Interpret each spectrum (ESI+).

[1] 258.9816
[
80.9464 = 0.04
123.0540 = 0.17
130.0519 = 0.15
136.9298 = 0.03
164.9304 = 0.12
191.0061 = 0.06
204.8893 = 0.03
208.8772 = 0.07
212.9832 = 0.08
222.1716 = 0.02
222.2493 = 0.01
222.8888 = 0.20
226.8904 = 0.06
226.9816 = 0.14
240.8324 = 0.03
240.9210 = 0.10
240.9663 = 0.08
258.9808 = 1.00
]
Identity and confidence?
Likely inorganic or metal-containing ion. Retention time: 2.5 min.

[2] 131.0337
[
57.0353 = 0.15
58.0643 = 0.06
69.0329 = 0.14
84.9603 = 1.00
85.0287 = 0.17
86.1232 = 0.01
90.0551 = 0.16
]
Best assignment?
Losses from the precursor: CH2O2 to 85.0287. Retention time: 1.5 min.

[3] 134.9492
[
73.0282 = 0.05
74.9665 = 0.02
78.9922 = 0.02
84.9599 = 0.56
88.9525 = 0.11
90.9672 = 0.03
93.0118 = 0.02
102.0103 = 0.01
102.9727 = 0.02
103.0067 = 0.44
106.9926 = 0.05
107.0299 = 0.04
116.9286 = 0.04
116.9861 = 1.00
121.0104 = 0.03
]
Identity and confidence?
Likely inorganic or metal-containing ion. Retention time: 4.5 min.

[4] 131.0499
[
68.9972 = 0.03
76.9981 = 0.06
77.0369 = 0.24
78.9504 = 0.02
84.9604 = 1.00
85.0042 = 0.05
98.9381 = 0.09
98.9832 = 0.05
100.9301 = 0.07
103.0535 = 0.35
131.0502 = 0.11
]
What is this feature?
Ion formula C9H7O+; adduct and structure open. Another ion of the same compound would help confirm this. Much of the strong signal is not assigned to this ion. Retention time: 4.2 min.

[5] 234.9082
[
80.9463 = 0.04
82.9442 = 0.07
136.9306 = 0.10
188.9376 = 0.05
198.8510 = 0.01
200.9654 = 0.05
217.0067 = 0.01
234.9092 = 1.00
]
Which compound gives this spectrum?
Likely inorganic or metal-containing ion. Retention time: 2.2 min.

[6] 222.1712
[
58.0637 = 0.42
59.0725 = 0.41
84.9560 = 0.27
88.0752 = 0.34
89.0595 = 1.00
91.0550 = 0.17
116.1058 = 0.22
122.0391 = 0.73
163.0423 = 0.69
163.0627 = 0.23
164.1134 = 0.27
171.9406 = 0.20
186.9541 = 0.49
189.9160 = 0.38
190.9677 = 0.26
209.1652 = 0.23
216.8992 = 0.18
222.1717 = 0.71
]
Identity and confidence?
No annotation. Retention time: 4.7 min.

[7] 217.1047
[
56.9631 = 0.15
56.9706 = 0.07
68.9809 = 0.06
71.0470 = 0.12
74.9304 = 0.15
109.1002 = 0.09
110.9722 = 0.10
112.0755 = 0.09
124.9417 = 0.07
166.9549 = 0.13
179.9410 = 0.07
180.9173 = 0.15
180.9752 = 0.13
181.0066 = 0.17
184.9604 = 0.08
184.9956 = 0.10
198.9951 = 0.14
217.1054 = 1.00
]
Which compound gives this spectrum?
Losses from the precursor: C6H10O4 to 71.0470. Retention time: 4.0 min.

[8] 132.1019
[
54.9827 = 0.02
55.9336 = 0.16
56.9432 = 0.06
56.9663 = 0.05
57.0692 = 0.02
61.9401 = 0.03
68.9837 = 0.07
69.9981 = 0.08
85.9613 = 0.15
86.0965 = 1.00 "C5H12N+ (CH2O2 lost)"
86.8693 = 0.02
90.0551 = 0.31 "C3H8NO2+ (C3H6 lost)"
90.0899 = 0.05
100.1097 = 0.03
100.9300 = 0.12
101.0055 = 0.01
103.9469 = 0.02
117.8774 = 0.02
]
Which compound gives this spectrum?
Best ion formula, uncertain: C6H14NO2+. Retention time: 3.3 min.

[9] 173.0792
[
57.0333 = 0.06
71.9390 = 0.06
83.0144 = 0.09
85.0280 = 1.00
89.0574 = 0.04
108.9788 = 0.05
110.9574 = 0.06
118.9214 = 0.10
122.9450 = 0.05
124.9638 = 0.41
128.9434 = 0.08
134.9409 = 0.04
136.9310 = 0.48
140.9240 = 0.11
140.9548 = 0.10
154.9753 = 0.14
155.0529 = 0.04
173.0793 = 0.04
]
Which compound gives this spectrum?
Unassigned. Retention time: 4.3 min.

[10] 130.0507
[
56.0491 = 0.11 "C3H6N+ (C2H2O3 lost)"
79.9526 = 0.05
84.0453 = 1.00 "C4H6NO+ (CH2O2 lost)"
84.0745 = 0.02
84.9592 = 0.02
130.0497 = 0.12 "C5H8NO3+ precursor"
]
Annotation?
Ion C5H8NO3+, likely [M+H]+ of C5H7NO3; structure open. Retention time: 2.4 min.
Chance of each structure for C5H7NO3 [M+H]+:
Pyroglutamic acid, O=C1CCC(C(=O)O)N1: 34%
4-Oxoproline, O=C1CNC(C(=O)O)C1: 8%
3-methyl-4-oxoazetidine-2-carboxylic acid, CC1C(=O)NC1C(=O)O: 7%
something else: 51%

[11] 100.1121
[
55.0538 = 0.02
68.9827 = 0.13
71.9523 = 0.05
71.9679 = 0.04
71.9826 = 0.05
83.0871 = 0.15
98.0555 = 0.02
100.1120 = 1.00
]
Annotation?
Ion formula C6H14N+; adduct and structure open. A better scan would help confirm this. Retention time: 3.5 min.

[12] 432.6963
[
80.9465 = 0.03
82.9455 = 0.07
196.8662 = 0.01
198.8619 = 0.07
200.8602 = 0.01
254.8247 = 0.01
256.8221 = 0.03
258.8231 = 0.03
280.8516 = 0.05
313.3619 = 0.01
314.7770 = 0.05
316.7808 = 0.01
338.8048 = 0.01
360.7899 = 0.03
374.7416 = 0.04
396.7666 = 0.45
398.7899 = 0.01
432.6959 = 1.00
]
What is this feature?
Likely inorganic or metal-containing ion. Retention time: 1.3 min.

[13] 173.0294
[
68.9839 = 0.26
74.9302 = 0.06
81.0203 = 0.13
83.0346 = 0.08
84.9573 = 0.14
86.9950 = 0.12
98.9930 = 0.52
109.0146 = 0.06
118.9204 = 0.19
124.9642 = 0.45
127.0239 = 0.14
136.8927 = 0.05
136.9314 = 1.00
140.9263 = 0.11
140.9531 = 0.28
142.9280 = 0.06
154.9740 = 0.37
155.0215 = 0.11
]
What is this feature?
Likely inorganic or metal-containing ion. Retention time: 3.1 min.

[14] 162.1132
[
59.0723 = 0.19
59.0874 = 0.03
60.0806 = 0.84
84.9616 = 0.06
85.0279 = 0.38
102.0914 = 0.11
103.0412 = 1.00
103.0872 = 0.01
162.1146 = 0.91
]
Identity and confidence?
Losses from the precursor: C2H4O2 to 102.0914. Retention time: 1.8 min.

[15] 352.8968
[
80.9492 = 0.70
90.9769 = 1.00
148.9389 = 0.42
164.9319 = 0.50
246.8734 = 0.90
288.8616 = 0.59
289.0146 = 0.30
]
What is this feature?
Likely inorganic or metal-containing ion. Retention time: 1.2 min.

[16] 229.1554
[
58.0656 = 0.04 "C3H8N+"
60.0781 = 0.01
70.0658 = 0.10 "C4H8N+"
73.0272 = 0.01
80.9465 = 0.01
113.0224 = 0.01
114.0931 = 0.03
118.9186 = 0.02
124.0766 = 0.02 "C7H10NO+"
136.9257 = 0.01
142.0864 = 0.30 "C7H12NO2+ (C4H9NO lost)"
142.1305 = 0.01
150.0605 = 0.04
164.9836 = 0.02
170.0795 = 0.02
196.8576 = 0.02
210.9827 = 0.01
229.1562 = 1.00 "C11H21N2O3+ precursor"
]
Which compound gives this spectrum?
Ion formula C11H21N2O3+; adduct and structure open. A better scan would help confirm this. Retention time: 2.1 min.
Chance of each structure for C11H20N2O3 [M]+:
Tmap, CC(C(=O)N1CCCC1C(=O)[O-])[N+](C)(C)C: 30%
something else: 70%

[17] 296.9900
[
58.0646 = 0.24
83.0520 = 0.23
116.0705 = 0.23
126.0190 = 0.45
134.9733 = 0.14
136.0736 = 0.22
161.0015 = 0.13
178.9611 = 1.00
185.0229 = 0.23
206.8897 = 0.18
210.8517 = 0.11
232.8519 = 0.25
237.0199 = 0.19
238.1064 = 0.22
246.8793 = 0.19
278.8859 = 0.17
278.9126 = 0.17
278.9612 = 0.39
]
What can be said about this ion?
No annotation. Retention time: 2.8 min.

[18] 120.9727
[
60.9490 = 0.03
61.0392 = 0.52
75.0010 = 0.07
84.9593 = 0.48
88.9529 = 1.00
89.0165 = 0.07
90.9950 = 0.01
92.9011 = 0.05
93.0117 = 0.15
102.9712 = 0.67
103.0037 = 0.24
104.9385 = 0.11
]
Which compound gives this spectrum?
Likely inorganic or metal-containing ion. Retention time: 4.5 min.

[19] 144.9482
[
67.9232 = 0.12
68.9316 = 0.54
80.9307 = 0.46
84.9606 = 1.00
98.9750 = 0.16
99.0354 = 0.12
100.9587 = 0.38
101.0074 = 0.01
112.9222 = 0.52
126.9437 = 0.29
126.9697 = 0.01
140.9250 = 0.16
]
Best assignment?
Likely inorganic or metal-containing ion. Retention time: 1.1 min.

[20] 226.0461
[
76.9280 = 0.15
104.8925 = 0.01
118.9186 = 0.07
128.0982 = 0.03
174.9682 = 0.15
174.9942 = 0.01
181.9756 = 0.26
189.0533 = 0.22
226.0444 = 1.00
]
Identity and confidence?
Likely inorganic or metal-containing ion. Retention time: 2.8 min.

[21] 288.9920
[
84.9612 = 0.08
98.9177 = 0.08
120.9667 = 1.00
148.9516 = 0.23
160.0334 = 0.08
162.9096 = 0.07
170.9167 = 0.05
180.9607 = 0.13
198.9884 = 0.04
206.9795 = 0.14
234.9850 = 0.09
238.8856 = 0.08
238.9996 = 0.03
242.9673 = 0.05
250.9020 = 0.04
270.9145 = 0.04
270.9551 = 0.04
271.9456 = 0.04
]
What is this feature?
Likely inorganic or metal-containing ion. Retention time: 2.4 min.

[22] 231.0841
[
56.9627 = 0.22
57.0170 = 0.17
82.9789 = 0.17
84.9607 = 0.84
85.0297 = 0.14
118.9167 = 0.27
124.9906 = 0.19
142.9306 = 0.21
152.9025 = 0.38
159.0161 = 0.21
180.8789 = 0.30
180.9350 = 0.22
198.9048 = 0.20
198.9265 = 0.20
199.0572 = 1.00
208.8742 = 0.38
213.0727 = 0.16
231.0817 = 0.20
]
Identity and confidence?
Losses from the precursor: H2O to 213.0727, CH4O to 199.0572. Retention time: 4.9 min.

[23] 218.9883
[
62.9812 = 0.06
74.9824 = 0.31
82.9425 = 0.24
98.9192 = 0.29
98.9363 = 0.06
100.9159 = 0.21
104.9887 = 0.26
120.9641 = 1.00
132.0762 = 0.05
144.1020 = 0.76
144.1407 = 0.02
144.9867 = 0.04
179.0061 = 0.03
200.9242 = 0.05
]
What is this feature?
Likely inorganic or metal-containing ion. Retention time: 1.5 min.

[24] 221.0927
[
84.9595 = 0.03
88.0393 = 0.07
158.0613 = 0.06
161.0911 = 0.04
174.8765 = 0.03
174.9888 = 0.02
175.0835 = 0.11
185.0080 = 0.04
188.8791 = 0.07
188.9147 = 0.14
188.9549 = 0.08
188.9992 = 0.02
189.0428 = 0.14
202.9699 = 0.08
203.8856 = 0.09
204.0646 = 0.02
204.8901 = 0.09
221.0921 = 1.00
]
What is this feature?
Best ion formula, uncertain: C11H13N2O3+. Retention time: 4.4 min.

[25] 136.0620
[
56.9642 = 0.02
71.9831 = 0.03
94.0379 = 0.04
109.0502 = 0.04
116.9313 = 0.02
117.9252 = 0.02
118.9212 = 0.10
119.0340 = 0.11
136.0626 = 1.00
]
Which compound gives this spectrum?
Ion formula C5H6N5+; adduct and structure open. Retention time: 3.3 min.

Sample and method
Source: Mus musculus
Instrument: 6545 Q-TOF LC/MS
Study design: Bronchoalveolar lavage fluid from mice with or without induced acute respiratory distress syndrome was analysed by untargeted metabolomics. ARDS mice were treated with engineered extracellular vesicles carrying IL-10 or IL-4, and compared with sham-treated and LPS-only mice and with healthy controls.
Treatment: untreated control
Latitude and longitude as deposited: 40.00 N, 83.02 W
Health: healthy
Material: bronchoalveolar lavage fluid
Extract: chloroform-methanol-water (1:3:1)
Project: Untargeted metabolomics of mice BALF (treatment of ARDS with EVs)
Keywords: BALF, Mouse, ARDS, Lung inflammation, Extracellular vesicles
